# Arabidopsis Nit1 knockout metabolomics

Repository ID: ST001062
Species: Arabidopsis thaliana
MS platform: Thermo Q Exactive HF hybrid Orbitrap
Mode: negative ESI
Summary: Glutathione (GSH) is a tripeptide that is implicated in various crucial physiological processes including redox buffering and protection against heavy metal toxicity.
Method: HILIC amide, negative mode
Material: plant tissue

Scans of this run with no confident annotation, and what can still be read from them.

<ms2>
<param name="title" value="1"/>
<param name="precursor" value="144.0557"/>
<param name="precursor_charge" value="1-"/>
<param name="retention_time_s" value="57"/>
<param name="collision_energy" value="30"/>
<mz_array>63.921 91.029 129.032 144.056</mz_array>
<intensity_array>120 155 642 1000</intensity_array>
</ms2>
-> Likely formula C8H7N3 ([M-H]-, ion C8H6N3-). A better scan would help confirm this. Confidence 0.77.
Peak formulas, by exact mass: m/z 144.056 C8H6N3- precursor; m/z 91.029 C5H3N2- loss of C3H3N

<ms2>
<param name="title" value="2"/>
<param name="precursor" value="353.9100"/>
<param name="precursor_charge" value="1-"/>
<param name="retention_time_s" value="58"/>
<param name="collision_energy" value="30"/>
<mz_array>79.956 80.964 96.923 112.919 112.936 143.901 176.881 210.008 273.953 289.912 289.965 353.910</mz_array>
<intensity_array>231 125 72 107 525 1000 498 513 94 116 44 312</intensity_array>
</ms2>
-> Likely inorganic or metal-containing ion. Confidence 0.80.

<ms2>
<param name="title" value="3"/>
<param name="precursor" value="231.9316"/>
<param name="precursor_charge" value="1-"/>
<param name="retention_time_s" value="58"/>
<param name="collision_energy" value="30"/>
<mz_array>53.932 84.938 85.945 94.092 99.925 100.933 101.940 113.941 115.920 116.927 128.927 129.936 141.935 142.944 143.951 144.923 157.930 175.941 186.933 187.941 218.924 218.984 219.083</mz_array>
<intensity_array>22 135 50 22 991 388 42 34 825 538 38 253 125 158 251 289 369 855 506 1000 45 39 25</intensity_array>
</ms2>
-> Likely inorganic or metal-containing ion. Confidence 0.80.

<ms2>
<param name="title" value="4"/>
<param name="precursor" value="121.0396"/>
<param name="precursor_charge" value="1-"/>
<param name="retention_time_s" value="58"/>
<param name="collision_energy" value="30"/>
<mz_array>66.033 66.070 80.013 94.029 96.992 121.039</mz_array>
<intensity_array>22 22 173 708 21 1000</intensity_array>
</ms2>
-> Likely formula C6H6N2O ([M-H]-, ion C6H5N2O-). A better scan would help confirm this. Confidence 0.80.
Peak formulas, by exact mass: m/z 121.039 C6H5N2O- precursor; m/z 94.029 C5H4NO- loss of HCN; m/z 80.013 C4H2NO- loss of C2H3N

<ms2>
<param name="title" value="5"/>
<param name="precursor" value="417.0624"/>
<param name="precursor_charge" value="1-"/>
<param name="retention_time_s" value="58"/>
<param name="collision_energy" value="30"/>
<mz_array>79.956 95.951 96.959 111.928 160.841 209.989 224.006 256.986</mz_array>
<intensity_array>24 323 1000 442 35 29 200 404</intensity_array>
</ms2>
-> Likely inorganic or metal-containing ion. Confidence 0.80.

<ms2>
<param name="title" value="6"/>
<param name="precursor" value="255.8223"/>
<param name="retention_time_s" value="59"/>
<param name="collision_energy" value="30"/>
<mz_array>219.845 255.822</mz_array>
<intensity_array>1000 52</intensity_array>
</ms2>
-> Likely inorganic or metal-containing ion. A better scan would help confirm this. Confidence 0.78.

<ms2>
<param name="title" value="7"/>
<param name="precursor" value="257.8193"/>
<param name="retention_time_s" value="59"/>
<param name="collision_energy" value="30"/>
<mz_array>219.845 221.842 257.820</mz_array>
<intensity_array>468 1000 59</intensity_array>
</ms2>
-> Likely inorganic or metal-containing ion. A better scan would help confirm this. Confidence 0.78.

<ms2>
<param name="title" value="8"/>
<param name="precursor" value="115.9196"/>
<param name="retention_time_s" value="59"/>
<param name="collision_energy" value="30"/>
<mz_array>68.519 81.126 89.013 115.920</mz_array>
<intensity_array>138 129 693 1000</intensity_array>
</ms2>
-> Likely inorganic or metal-containing ion. A better scan would help confirm this. Confidence 0.77.

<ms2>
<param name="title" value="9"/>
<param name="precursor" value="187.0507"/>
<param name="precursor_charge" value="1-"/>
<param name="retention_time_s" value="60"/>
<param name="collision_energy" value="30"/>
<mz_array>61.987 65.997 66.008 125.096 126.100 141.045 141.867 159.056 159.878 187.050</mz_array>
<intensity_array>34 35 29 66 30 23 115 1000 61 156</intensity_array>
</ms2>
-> Best ion formula, uncertain: C10H7N2O2-. Confidence 0.73.
Peak formulas, by exact mass: m/z 187.050 C10H7N2O2- precursor; m/z 159.056 C9H7N2O- loss of CO

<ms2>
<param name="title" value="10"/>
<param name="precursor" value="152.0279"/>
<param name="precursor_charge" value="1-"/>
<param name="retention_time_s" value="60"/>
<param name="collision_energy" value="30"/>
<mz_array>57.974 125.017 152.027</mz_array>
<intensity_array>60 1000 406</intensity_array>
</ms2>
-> Likely formula C6H7N3S ([M-H]-, ion C6H6N3S-). Confidence 0.84.
Peak formulas, by exact mass: m/z 152.027 C6H6N3S- precursor; m/z 125.017 C5H5N2S- loss of HCN; m/z 57.974 CNS- loss of C5H6N2

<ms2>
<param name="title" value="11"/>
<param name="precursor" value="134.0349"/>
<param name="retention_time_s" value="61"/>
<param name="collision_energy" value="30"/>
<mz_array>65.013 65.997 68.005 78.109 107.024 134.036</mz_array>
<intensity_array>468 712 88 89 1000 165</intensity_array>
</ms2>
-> Likely formula C6H5N3O ([M-H]-, ion C6H4N3O-). Confidence 0.77.
Chance of each structure for C6H5N3O [M-H]-: 1H-pyrrolo[3,4-c]oxazin-3-imine, N=c1cc2cncc-2[nH]o1, p=7%; cyclopenta[c][1,2,5]oxadiazol-3-ylmethanimine, N=Cn1onc2cccc1-2, p=7%; 1H-pyrrolo[3,2-c]oxazin-3-imine, N=c1cc2nccc-2[nH]o1, p=5%; pyrrolo[3,2-c][1,2]oxazol-1-ylmethanimine, N=Cn1occ2nccc1-2, p=3%; something else, p=78%
Peak formulas, by exact mass: m/z 134.036 C6H4N3O- precursor; m/z 107.024 C5H3N2O- loss of HCN; m/z 65.997 C3NO- loss of C3H4N2; m/z 65.013 C3HN2- loss of C3H3NO

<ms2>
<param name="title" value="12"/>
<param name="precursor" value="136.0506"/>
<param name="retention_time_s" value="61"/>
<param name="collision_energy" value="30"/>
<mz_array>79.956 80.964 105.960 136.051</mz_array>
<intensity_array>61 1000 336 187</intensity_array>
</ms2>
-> Best ion formula, uncertain: C6H6N3O-. The spectrum may be mixed.

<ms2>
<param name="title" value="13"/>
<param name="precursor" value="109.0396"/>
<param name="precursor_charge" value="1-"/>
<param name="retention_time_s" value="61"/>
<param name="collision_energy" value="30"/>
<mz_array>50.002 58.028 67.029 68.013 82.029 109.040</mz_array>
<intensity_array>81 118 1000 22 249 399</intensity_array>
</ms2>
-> Precursor loses HCN to 82.029, C2H2O to 67.029. Low-mass fragments fit 67.029 C3H3N2-.

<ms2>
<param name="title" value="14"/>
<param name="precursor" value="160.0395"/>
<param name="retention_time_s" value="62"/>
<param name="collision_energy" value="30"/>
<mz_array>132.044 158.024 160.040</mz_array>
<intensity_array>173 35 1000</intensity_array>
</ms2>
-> Likely formula C9H7NO2 ([M-H]-, ion C9H6NO2-). A better scan would help confirm this. Confidence 0.72.
Peak formulas, by exact mass: m/z 160.040 C9H6NO2- precursor; m/z 132.044 C8H6NO- loss of CO

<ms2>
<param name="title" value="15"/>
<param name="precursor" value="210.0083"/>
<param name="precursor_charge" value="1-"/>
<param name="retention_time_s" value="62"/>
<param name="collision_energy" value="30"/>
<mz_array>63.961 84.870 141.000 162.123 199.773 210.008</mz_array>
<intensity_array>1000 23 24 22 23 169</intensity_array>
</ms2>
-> Best ion formula, uncertain: C5H8NO6S-. Confidence 0.59.
